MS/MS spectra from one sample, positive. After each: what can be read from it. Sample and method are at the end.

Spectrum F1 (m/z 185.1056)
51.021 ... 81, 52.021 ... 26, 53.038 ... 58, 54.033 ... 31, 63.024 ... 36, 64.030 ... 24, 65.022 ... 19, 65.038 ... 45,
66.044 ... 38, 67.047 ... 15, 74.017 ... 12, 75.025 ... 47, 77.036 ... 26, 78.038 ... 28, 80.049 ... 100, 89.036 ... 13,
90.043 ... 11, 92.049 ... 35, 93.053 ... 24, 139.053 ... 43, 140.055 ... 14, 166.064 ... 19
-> Composition C12H13N2+; not identified further. A better scan would help confirm this. Much of the strong signal is not assigned to this ion. RT 1.9 min.

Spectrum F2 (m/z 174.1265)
51.022 ... 70 (C4H3+), 52.027 ... 10, 53.027 ... 27, 63.023 ... 31 (C5H3+), 65.038 ... 54 (C5H5+), 75.022 ... 13, 76.029 ... 10, 77.037 ... 100 (C6H5+ (C6H11N lost)),
78.042 ... 30, 89.039 ... 36 (C7H5+ (C5H11N lost)), 90.045 ... 9, 93.052 ... 14, 101.038 ... 23 (C8H5+ (C4H11N lost)), 102.046 ... 19, 104.046 ... 10, 114.033 ... 11,
115.053 ... 47 (C9H7+ (C3H9N lost)), 116.055 ... 13, 117.057 ... 11, 128.057 ... 20, 129.069 ... 10 (C10H9+ (C2H7N lost)), 143.072 ... 8
-> [M+H]+ of C12H15N; best candidate, uncertain: 2,2,4-Trimethyl-1,2-dihydroquinoline, CC1=CC(C)(C)Nc2ccccc21. (p = 0.54). RT 2.9 min.
Structure candidates for C12H15N [M+H]+, most likely first: 2,2,4-Trimethyl-1,2-dihydroquinoline, CC1=CC(C)(C)Nc2ccccc21 (54%); none of these (46%)

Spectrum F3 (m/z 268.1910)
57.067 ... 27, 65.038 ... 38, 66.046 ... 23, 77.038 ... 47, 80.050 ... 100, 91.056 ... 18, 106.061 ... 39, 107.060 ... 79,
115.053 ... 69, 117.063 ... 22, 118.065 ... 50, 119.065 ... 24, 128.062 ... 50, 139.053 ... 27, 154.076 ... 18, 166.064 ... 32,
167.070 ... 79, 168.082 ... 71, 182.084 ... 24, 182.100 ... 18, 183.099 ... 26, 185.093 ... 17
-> Low-mass fragments fit 80.050 C5H6N+. RT 2.0 min.

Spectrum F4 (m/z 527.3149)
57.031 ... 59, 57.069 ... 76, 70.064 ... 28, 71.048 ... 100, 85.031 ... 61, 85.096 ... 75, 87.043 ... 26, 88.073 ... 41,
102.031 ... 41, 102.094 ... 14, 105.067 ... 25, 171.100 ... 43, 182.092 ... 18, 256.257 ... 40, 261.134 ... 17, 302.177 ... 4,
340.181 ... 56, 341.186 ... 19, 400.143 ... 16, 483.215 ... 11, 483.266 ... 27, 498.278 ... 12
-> Low-mass fragments fit 87.043 C4H7O2+, 70.064 C4H8N+, 57.069 C4H9+. Possible markers: 70.064 (proline immonium). RT 2.5 min.

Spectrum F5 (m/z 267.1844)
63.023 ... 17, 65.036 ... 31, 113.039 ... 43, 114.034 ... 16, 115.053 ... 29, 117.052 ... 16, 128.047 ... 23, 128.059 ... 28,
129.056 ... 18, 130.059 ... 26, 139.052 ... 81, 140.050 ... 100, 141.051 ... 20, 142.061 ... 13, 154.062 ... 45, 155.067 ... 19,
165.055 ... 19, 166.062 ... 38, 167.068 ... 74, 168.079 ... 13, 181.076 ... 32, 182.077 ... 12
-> Likely calcium adduct ion: CaC14H29NO+. (p = 0.55). RT 1.8 min.

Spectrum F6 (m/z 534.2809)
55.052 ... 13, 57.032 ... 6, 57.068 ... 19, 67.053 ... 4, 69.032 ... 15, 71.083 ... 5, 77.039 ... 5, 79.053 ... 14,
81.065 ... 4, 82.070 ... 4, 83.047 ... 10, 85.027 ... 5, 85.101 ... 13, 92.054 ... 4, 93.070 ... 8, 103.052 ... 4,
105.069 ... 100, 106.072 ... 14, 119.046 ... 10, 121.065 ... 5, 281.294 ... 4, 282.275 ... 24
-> Ion formula probably C35H37N2O3+. The selected precursor is its M+1 isotope peak. (p = 0.71). RT 2.7 min.

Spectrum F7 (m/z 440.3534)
55.054 ... 10 (C4H7+), 56.048 ... 7, 57.070 ... 100 (C4H9+), 67.053 ... 17 (C5H7+), 71.059 ... 22, 71.084 ... 14 (C5H11+), 72.087 ... 8, 74.034 ... 9,
144.951 ... 12, 170.087 ... 2, 192.047 ... 7, 209.100 ... 2, 245.160 ... 4, 331.201 ... 7, 436.723 ... 4
-> Ion formula probably C22H50NO7+. A better scan would help confirm this. (p = 0.73). RT 2.4 min.
Structure candidates for C22H46O7 [M+NH4]+, most likely first: CCCCCCCCCCOCCOCCOCCOCCOCCOCCO (27%); none of these (73%)

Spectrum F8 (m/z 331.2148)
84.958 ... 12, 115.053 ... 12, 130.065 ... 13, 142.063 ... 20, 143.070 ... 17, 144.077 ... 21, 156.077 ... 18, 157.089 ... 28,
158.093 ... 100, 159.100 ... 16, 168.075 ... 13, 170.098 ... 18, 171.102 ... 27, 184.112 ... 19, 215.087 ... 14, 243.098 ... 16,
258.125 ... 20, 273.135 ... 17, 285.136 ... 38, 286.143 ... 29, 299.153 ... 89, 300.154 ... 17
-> Ion formula probably C23H27N2+. A better scan would help confirm this. Much of the strong signal is not assigned to this ion. RT 1.8 min.

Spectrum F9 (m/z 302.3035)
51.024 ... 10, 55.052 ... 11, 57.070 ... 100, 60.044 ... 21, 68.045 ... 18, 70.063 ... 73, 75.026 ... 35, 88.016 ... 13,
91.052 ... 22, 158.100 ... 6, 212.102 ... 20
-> Composition C18H40NO2+; not identified further. A better scan would help confirm this. Much of the strong signal is not assigned to this ion. RT 2.3 min.

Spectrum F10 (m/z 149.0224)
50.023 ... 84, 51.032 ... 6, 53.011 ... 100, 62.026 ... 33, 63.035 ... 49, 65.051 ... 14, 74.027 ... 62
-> Ion formula probably C8H5O3+. Much of the strong signal is not assigned to this ion. RT 2.6 min.

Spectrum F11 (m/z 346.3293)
55.054 ... 42 (C4H7+), 56.047 ... 23, 57.069 ... 100 (C4H9+), 58.064 ... 14 (C3H8N+), 69.067 ... 15, 70.064 ... 96 (C4H8N+), 106.065 ... 7, 117.056 ... 30,
129.072 ... 10, 130.071 ... 10, 132.078 ... 21, 134.095 ... 13, 143.071 ... 7, 144.078 ... 55, 164.061 ... 13, 167.072 ... 6,
186.130 ... 7, 191.063 ... 12, 195.108 ... 19, 285.138 ... 10, 296.116 ... 7, 301.166 ... 15
-> Composition C20H44NO3+; not identified further. A better scan would help confirm this. (p = 0.92). RT 2.3 min.

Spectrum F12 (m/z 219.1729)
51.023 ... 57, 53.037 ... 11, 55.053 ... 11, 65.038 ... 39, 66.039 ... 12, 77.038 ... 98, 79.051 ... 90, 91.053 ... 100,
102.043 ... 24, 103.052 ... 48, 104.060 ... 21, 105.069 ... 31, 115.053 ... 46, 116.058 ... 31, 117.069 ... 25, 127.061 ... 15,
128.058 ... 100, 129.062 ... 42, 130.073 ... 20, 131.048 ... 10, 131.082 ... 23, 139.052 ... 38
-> Composition C15H23O+; not identified further. A better scan would help confirm this. Much of the strong signal is not assigned to this ion. RT 1.8 min.

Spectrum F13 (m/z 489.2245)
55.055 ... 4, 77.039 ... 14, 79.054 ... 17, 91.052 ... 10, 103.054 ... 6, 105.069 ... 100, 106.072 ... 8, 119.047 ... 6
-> Low-mass fragments fit 79.054 C6H7+, 77.039 C6H5+. RT 2.7 min.

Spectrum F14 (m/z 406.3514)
55.054 ... 25 (C4H7+), 56.047 ... 4, 57.052 ... 13, 57.069 ... 90 (C4H9+), 58.064 ... 29 (C3H8N+), 58.074 ... 22, 69.067 ... 7, 70.065 ... 100 (C4H8N+),
71.061 ... 9, 72.080 ... 10 (C4H10N+), 76.931 ... 7, 84.079 ... 10 (C5H10N+), 88.074 ... 17 (C4H10NO+), 91.055 ... 7 (C7H7+), 133.083 ... 9, 317.694 ... 4
-> Ion formula probably C22H48NO5+. (p = 0.54). RT 2.0 min.
Structure candidates for C22H47NO5 [M+H]+, most likely first: CCCCCCCCCCCCN(CCO)CCOCCOCCOCCO (32%); none of these (68%)

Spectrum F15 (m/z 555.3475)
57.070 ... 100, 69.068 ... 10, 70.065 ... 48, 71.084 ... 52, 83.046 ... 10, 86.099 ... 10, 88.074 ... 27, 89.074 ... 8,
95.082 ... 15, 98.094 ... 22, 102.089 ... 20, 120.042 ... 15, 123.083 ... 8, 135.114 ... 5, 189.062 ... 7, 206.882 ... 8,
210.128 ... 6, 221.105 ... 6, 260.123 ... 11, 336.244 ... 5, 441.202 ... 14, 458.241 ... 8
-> Low-mass fragments fit 88.074 C4H10NO+, 71.084 C5H11+, 70.065 C4H8N+, 69.068 C5H9+, 57.070 C4H9+. Possible markers: 70.065 (proline immonium). RT 2.7 min.

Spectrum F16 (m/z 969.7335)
55.053 ... 41 (C4H7+), 57.068 ... 38, 67.053 ... 42 (C5H7+), 69.069 ... 53 (C5H9+), 71.085 ... 58 (C5H11+), 81.070 ... 59 (C6H9+), 83.046 ... 21 (C3H8NaO+), 83.085 ... 60 (C6H11+),
93.067 ... 48, 95.085 ... 43 (C7H11+), 97.101 ... 36 (C7H13+), 107.083 ... 39, 109.100 ... 58 (C8H13+), 121.097 ... 21, 321.233 ... 64, 322.244 ... 19,
335.216 ... 100 (C18H32NaO4+), 375.248 ... 23 (C21H36NaO4+), 657.493 ... 87, 671.482 ... 92, 672.474 ... 62, 672.500 ... 41
-> Ion formula probably C57H102NaO10+. RT 2.9 min.

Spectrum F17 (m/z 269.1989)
53.038 ... 25 (C4H5+), 54.034 ... 5 (C3H4N+), 64.030 ... 5, 65.039 ... 24 (C5H5+), 77.037 ... 17 (C6H5+ phenyl), 79.047 ... 8, 80.048 ... 96 (C5H6N+), 81.054 ... 15,
90.032 ... 11 (C6H4N+), 92.058 ... 6, 93.056 ... 14, 107.060 ... 100 (C6H7N2+), 108.063 ... 21, 117.053 ... 16, 118.052 ... 9, 129.065 ... 7,
166.064 ... 10, 167.075 ... 16, 168.072 ... 11, 169.081 ... 15, 182.079 ... 7, 184.093 ... 6
-> [M+H]+ of C18H24N2, probably 6PPD, CC(C)CC(C)Nc1ccc(Nc2ccccc2)cc1. (p = 0.87). RT 1.9 min.
Structure candidates for C18H24N2 [M+H]+, most likely first: 6PPD, CC(C)CC(C)Nc1ccc(Nc2ccccc2)cc1 (87%); 4-N-hexan-2-yl-1-N-phenylbenzene-1,4-diamine, CCCCC(C)Nc1ccc(Nc2ccccc2)cc1 (4%); none of these (9%)

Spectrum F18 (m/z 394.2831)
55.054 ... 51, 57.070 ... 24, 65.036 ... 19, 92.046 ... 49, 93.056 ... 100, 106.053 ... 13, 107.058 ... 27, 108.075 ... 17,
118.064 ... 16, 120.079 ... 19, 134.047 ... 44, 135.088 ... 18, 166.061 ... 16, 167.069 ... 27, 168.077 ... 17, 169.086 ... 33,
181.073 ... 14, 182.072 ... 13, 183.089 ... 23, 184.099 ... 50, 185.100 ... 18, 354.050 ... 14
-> Low-mass fragments fit 57.070 C4H9+, 55.054 C4H7+. RT 2.7 min.

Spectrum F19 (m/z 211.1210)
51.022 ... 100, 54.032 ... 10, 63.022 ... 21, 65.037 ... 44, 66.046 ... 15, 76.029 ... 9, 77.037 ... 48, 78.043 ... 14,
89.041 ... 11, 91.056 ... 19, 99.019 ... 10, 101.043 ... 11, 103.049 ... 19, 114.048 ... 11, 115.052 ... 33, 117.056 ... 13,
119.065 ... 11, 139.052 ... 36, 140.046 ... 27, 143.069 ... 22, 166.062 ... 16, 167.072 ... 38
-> Composition C14H15N2+; not identified further. A better scan would help confirm this. Much of the strong signal is not assigned to this ion. RT 1.9 min.

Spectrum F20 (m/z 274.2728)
55.041 ... 61, 55.055 ... 47 (C4H7+), 56.047 ... 13, 57.056 ... 27, 57.070 ... 97 (C4H9+), 68.050 ... 24 (C4H6N+), 69.056 ... 34, 69.067 ... 21,
70.065 ... 100 (C4H8N+), 71.066 ... 10, 145.936 ... 6
-> Likely Lauryldiethanolamine, CCCCCCCCCCCCN(CCO)CCO or a close isomer (C16H35NO2, [M+H]+). (p = 0.81). RT 2.0 min.
Structure candidates for C16H35NO2 [M+H]+, most likely first: Lauryldiethanolamine, CCCCCCCCCCCCN(CCO)CCO (81%); none of these (19%)

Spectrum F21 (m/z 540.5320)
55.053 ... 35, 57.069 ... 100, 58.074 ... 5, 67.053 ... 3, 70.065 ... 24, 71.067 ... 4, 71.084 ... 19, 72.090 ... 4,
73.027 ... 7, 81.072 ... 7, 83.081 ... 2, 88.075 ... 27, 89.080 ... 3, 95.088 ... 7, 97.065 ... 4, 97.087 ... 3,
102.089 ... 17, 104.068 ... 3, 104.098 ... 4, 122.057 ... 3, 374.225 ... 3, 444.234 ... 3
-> Formula candidates: C34H70NO3+ (score 0.72, explains 58%). The first would be C34H69NO3 as [M+H]+. Under C34H70NO3+: fragment formulas: 97.065 C6H9O+, 88.075 C4H10NO+, 73.027 C3H5O2+, 71.084 C5H11+, 70.065 C4H8N+, 57.069 C4H9+, 55.053 C4H7+. RT 2.4 min.

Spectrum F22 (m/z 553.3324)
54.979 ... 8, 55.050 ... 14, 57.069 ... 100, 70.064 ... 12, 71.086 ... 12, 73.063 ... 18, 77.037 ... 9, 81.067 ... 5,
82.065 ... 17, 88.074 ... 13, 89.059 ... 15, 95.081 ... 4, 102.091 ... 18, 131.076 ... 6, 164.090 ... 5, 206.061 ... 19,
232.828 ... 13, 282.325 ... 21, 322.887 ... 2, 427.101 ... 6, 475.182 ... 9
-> Low-mass fragments fit 89.059 C4H9O2+, 88.074 C4H10NO+, 82.065 C5H8N+, 71.086 C5H11+, 70.064 C4H8N+, 57.069 C4H9+. RT 2.6 min.

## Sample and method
Source: Antarctic bacteria
Acquired on: Agilent QTOF
This injection: medium: ISP4
Data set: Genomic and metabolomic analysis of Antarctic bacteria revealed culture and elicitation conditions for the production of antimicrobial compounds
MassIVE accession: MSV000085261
